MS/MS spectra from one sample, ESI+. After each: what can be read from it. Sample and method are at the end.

{"SpectrumId": 1, "PrecMz": 95.0493, "PrecursorCharge": "1+", "mz_array": [95.049,67.055,55.055], "intensity_array": [1.000,0.824,0.197], "annotation": ["C6H7O+ (precursor)","C5H7+ (CO lost)",""]}
The ion is C6H7O+. A better scan would help confirm this. (p = 0.94). RT 4.1 min. Collision energy 30.

{"SpectrumId": 2, "PrecMz": 200.1074, "mz_array": [121.065,200.108,154.087,80.050,141.000,105.070,158.027,95.049,126.091,95.086,81.070,182.082], "intensity_array": [1.000,0.563,0.348,0.256,0.166,0.125,0.111,0.067,0.027,0.024,0.022,0.020], "annotation": ["C8H9O+ (C5H5N lost)","C13H14NO+ (precursor)","","C5H6N+","","C8H9+ (C5H5NO lost)","","C6H7O+","","","",""]}
Ion C13H14NO+, likely [M]+ of C13H14NO; structure open. (p = 0.78). RT 4.0 min. Collision energy 30.
Ranked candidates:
- 4-(2-pyridin-1-ium-1-ylethyl)phenolate, [O-]c1ccc(CC[n+]2ccccc2)cc1 as [M]+: 17%
- 1-phenyl-2-pyridin-1-ium-1-ylethanol, OC(C[n+]1ccccc1)c1ccccc1 as [M]+: 3%
- none of these: 80%

{"SpectrumId": 3, "PrecMz": 283.1295, "PrecursorCharge": "1+", "mz_array": [142.050,238.072,241.098,255.115,89.060,114.055,164.071,142.835,50.019], "intensity_array": [1.000,0.909,0.529,0.186,0.176,0.155,0.110,0.110,0.089], "annotation": ["C6H8NO3+","C11H12NO5+ (C2H7N lost)","","","C4H9O2+","C5H8NO2+","C9H10NO2+","",""]}
Tentative composition C13H19N2O5+. (p = 0.81). RT 4.0 min. Collision energy 30.

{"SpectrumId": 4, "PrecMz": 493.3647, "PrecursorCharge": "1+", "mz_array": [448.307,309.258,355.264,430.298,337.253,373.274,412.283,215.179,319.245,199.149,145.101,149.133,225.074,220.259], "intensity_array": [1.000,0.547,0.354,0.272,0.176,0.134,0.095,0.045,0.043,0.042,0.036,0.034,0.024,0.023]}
Ion C28H49N2O5+, likely [M+NH4]+ of C28H45NO5; structure open. RT 4.2 min. Collision energy 30.

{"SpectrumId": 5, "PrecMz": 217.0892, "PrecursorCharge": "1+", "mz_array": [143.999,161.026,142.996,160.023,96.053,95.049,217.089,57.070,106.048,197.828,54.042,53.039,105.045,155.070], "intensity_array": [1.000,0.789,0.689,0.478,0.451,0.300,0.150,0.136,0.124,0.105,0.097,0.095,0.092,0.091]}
Reads as magnesium adduct ion (MgC4H16N3O4Na+). (p = 0.55). RT 4.1 min. Collision energy 30.

{"SpectrumId": 6, "PrecMz": 178.1231, "PrecursorCharge": "1+", "mz_array": [178.122,88.022,119.049,108.081,145.939], "intensity_array": [1.000,0.010,0.009,0.007,0.006], "annotation": ["C11H16NO+ (precursor)","","C8H7O+ (C3H9N lost)","C7H10N+ (C4H6O lost)",""]}
Ion C11H16NO+, likely [M+H]+ of C11H15NO; structure open. (p = 0.84). RT 4.0 min. Collision energy 30.

{"SpectrumId": 7, "PrecMz": 410.2913, "PrecursorCharge": "1+", "mz_array": [410.291,189.164,109.102,67.054,60.081,119.086,133.101,85.029,99.081,81.070,207.175,144.103,121.101,91.055], "intensity_array": [1.000,0.228,0.120,0.104,0.104,0.098,0.082,0.072,0.052,0.049,0.028,0.027,0.026,0.026], "annotation": ["C23H40NO5+ (precursor)","C14H21+","C8H13+","C5H7+","C3H10N+","C9H11+","C10H13+","C4H5O2+","C6H11O+","C6H9+","C14H23O+","C7H14NO2+","C9H13+","C7H7+"]}
Ion C23H40NO5+, likely [M+H]+ of C23H39NO5; structure open. (p = 0.81). RT 4.1 min. Collision energy 30.

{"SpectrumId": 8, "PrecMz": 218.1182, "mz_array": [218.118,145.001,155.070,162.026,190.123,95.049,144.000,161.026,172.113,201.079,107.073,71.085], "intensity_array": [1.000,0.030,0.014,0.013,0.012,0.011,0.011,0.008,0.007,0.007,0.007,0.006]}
Tentative composition C13H16NO2+. RT 4.1 min. Collision energy 30.

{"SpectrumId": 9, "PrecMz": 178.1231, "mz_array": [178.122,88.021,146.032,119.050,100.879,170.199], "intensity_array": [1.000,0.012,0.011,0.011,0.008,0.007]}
Tentative composition C11H16NO+. RT 4.0 min. Collision energy 30.

{"SpectrumId": 10, "PrecMz": 151.0969, "PrecursorCharge": "1+", "mz_array": [89.060,151.096,107.070,109.065,108.076], "intensity_array": [1.000,0.192,0.032,0.023,0.021], "annotation": ["C4H9O2+ (C2H6O2 lost)","C6H15O4+ (precursor)","","",""]}
Ion C6H15O4+, likely [M+H]+ of C6H14O4; structure open. (p = 0.89). RT 4.0 min. Collision energy 30.
Ranked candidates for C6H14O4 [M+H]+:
- Triethylene glycol, OCCOCCOCCO: 41%
- none of these: 59%

{"SpectrumId": 11, "PrecMz": 222.0767, "PrecursorCharge": "1+", "mz_array": [222.077,96.044,194.081,127.039,176.071], "intensity_array": [1.000,0.049,0.046,0.010,0.006], "annotation": ["C11H12NO4+ (precursor)","C5H6NO+","C10H12NO3+ (CO lost)","C6H7O3+ (C5H5NO lost)","C10H10NO2+ (CH2O2 lost)"]}
Tentative composition C11H12NO4+. (p = 0.74). RT 4.1 min. Collision energy 30.

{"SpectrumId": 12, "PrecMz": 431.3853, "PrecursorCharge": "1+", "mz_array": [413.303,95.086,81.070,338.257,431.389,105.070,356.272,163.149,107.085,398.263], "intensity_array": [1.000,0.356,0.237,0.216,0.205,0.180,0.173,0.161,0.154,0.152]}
Tentative composition C24H51N2O4+. A better scan would help confirm this. RT 4.1 min. Collision energy 30.

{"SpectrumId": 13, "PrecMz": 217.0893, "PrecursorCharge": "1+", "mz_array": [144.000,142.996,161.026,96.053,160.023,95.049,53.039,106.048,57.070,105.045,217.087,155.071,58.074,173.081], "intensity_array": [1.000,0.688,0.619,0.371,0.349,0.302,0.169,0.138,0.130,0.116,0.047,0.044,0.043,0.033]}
Reads as magnesium adduct ion (MgC4H16N3O4Na+). (p = 0.55). RT 4.1 min. Collision energy 30.

{"SpectrumId": 14, "PrecMz": 151.0969, "PrecursorCharge": "1+", "mz_array": [89.060,151.096,107.071,123.055,133.086], "intensity_array": [1.000,0.102,0.030,0.030,0.020], "annotation": ["C4H9O2+ from *CCOCCO","C6H15O4+ (precursor)","","",""]}
[M+H]+ of C6H14O4, probably Triethylene glycol, OCCOCCOCCO. Class: Organooxygen compounds. (p = 0.81). RT 4.2 min. Collision energy 30.
Ranked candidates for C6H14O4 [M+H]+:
- Triethylene glycol, OCCOCCOCCO: 81%
- none of these: 19%

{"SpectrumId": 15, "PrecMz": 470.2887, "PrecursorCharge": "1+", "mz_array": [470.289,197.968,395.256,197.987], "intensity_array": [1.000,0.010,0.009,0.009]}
The ion is C26H41NNaO5+. A better scan would help confirm this. RT 4.1 min. Collision energy 30.

{"SpectrumId": 16, "PrecMz": 151.0969, "PrecursorCharge": "1+", "mz_array": [89.060,151.096,133.086,107.071,81.070,131.123], "intensity_array": [1.000,0.136,0.031,0.029,0.024,0.020], "annotation": ["C4H9O2+ from *CCOCCO","C6H15O4+ (precursor)","","","",""]}
[M+H]+ of C6H14O4, probably Triethylene glycol, OCCOCCOCCO. Class: Organooxygen compounds. (p = 0.81). RT 4.1 min. Collision energy 30.
Ranked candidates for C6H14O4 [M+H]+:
- Triethylene glycol, OCCOCCOCCO: 81%
- none of these: 19%

{"SpectrumId": 17, "PrecMz": 86.0966, "mz_array": [86.097,71.073,56.050], "intensity_array": [1.000,0.953,0.102], "annotation": ["C5H12N+ (precursor)","","C3H6N+ (C2H6 lost)"]}
The ion is C5H12N+. A better scan would help confirm this. (p = 0.98). RT 4.2 min. Collision energy 30.
Ranked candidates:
- n,n,n-trimethylethenaminium, C=C[N+](C)(C)C as [M]+: 29%
- 1-(dimethylamino)propan-2-ol, CC(O)CN(C)C as [M+H-H2O]+: 5%
- diethyl(methanidylidene)azanium, [CH-]=[N+](CC)CC as [M+H]+: 5%
- none of these: 61%

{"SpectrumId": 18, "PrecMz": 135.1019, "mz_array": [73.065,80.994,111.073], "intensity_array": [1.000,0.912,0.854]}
Ion C6H15O3+, likely [M+H]+ of C6H14O3; structure open. RT 4.1 min. Collision energy 30.

{"SpectrumId": 19, "PrecMz": 236.0745, "mz_array": [219.048,141.000,208.097,218.082,110.060,147.044,91.997,162.924], "intensity_array": [1.000,0.227,0.085,0.081,0.081,0.076,0.057,0.052], "annotation": ["C12H11O2S+ (NH3 lost)","C6H5O2S+ (C6H9N lost)","","","C6H8NO+","C9H7O2+ (C3H7NS lost)","",""]}
Tentative composition C12H14NO2S+. (p = 0.80). RT 4.1 min. Collision energy 30.

{"SpectrumId": 20, "PrecMz": 358.1292, "mz_array": [177.055,145.029,86.097,85.029], "intensity_array": [1.000,0.238,0.107,0.051], "annotation": ["C10H9O3+","C9H5O2+","C5H12N+","C4H5O2+"]}
[M+H]+ of C19H19NO6; best candidate, uncertain: COc1cc(C=CC(=O)NC(Cc2ccc(O)cc2)C(=O)O)ccc1O. (p = 0.54). RT 4.1 min. Collision energy 30.
Ranked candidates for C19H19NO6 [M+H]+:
- COc1cc(C=CC(=O)NC(Cc2ccc(O)cc2)C(=O)O)ccc1O: 54%
- none of these: 46%

{"SpectrumId": 21, "PrecMz": 493.3646, "PrecursorCharge": "1+", "mz_array": [448.307,309.258,355.264,430.295,337.253,373.274,145.101,412.286,319.243,201.164,149.132], "intensity_array": [1.000,0.452,0.351,0.225,0.158,0.134,0.101,0.078,0.047,0.028,0.025], "annotation": ["C26H42NO5+ (C2H7N lost)","","","C26H40NO4+ (C2H9NO lost)","","C24H37O3+","C11H13+","C26H38NO3+ (C2H11NO2 lost)","","",""]}
Ion C28H49N2O5+, likely [M+NH4]+ of C28H45NO5; structure open. (p = 0.81). RT 4.1 min. Collision energy 30.

{"SpectrumId": 22, "PrecMz": 236.0746, "mz_array": [219.048,147.044,141.000,218.082,208.097,218.104,120.850,106.995,75.081], "intensity_array": [1.000,0.147,0.138,0.137,0.088,0.083,0.061,0.057,0.055], "annotation": ["C12H11O2S+ (NH3 lost)","C9H7O2+ (C3H7NS lost)","C6H5O2S+ from *S(=O)(=O)c1ccccc1","","","","","",""]}
[M+NH4]+ of C12H10O2S, probably Diphenylsulfone, O=S(=O)(c1ccccc1)c1ccccc1. (p = 0.85). RT 4.1 min. Collision energy 30.
Ranked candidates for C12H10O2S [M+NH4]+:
- Diphenylsulfone, O=S(=O)(c1ccccc1)c1ccccc1: 85%
- none of these: 15%

{"SpectrumId": 23, "PrecMz": 493.3648, "PrecursorCharge": "1+", "mz_array": [448.307,309.258,355.264,430.297,337.253,373.274,145.101,412.286,149.132,319.243,215.180,199.148,213.165,255.175], "intensity_array": [1.000,0.613,0.437,0.283,0.209,0.157,0.147,0.075,0.070,0.061,0.057,0.047,0.039,0.034], "annotation": ["C26H42NO5+ (C2H7N lost)","","","C26H40NO4+ (C2H9NO lost)","","C24H37O3+","C11H13+","C26H38NO3+ (C2H11NO2 lost)","C11H17+","","C16H23+","C15H19+","",""]}
Ion C28H49N2O5+, likely [M+NH4]+ of C28H45NO5; structure open. (p = 0.81). RT 4.1 min. Collision energy 30.

{"SpectrumId": 24, "PrecMz": 239.1185, "mz_array": [144.081,239.118,89.060,143.054,142.050,133.086,115.059,114.055], "intensity_array": [1.000,0.080,0.078,0.070,0.065,0.036,0.028,0.028], "annotation": ["C10H10N+ (C5H5NO lost)","C15H15N2O+ (precursor)","","","","","",""]}
Tentative composition C15H15N2O+. (p = 0.62). RT 4.1 min. Collision energy 30.
Ranked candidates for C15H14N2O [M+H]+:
- O=c1ccccn1CCc1c[nH]c2ccccc12 (in silico): 11%
- 1-[2-(1H-indol-3-yl)ethyl]pyrrole-2-carbaldehyde, O=Cc1cccn1CCc1c[nH]c2ccccc12: 5%
- none of these: 84%

{"SpectrumId": 25, "PrecMz": 152.0710, "mz_array": [152.071,110.060,124.076], "intensity_array": [1.000,0.015,0.009], "annotation": ["C8H10NO2+ (precursor)","C6H8NO+ (C2H2O lost)","C7H10NO+ (CO lost)"]}
The ion is C8H10NO2+. A better scan would help confirm this. (p = 0.96). RT 4.0 min. Collision energy 30.
Ranked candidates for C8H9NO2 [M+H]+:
- 2,5,7,8-tetrahydropyrano[3,2-b]pyridin-6-one, O=C1CCC2=C(C=CCO2)N1: 21%
- 3,4,6,7-tetrahydro-1H-cyclopenta[b]pyridine-2,5-dione, O=C1CCC2=C(CCC2=O)N1: 7%
- 4,7-dihydro-2H-isoindole-1,3-diol, Oc1[nH]c(O)c2c1CC=CC2: 5%
- none of these: 67%

{"SpectrumId": 26, "PrecMz": 174.0917, "mz_array": [174.092,146.097,156.041], "intensity_array": [1.000,0.021,0.010], "annotation": ["C11H12NO+ (precursor)","C10H12N+ (CO lost)",""]}
Ion C11H12NO+, likely [M+H]+ of C11H11NO; structure open. (p = 0.76). RT 4.1 min. Collision energy 30.

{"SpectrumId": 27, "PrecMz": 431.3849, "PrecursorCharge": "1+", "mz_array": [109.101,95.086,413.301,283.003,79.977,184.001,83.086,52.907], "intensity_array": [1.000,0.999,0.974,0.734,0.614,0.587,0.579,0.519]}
Tentative composition C24H51N2O4+. A better scan would help confirm this. RT 4.2 min. Collision energy 30.

{"SpectrumId": 28, "PrecMz": 493.3647, "PrecursorCharge": "1+", "mz_array": [448.307,309.258,355.264,430.296,337.253,373.274,145.102,412.286,319.243,149.133,245.154,215.180,213.164,201.164], "intensity_array": [1.000,0.564,0.404,0.219,0.179,0.146,0.138,0.071,0.060,0.053,0.040,0.039,0.031,0.031], "annotation": ["C26H42NO5+ (C2H7N lost)","","","C26H40NO4+ (C2H9NO lost)","","C24H37O3+","C11H13+","C26H38NO3+ (C2H11NO2 lost)","","C11H17+","","","",""]}
Ion C28H49N2O5+, likely [M+NH4]+ of C28H45NO5; structure open. (p = 0.81). RT 4.0 min. Collision energy 30.

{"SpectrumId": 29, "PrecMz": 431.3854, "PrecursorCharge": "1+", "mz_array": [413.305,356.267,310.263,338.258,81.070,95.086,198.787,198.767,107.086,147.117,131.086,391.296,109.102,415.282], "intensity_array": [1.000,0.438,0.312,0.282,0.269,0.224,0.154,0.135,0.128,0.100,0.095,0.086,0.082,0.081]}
Low-mass fragments fit 147.117 C11H15+, 131.086 C10H11+, 109.102 C8H13+, 107.086 C8H11+, 95.086 C7H11+, 81.070 C6H9+. RT 4.0 min. Collision energy 30.

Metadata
Sample origin: Homo sapiens
Mass spectrometer: Thermo Q Exactive Plus Orbitrap
Time: time point 13
Method: HILIC, positive mode
Material: jejunum lumen supernatant
Sample metadata: factor: Time point 13
Dataset: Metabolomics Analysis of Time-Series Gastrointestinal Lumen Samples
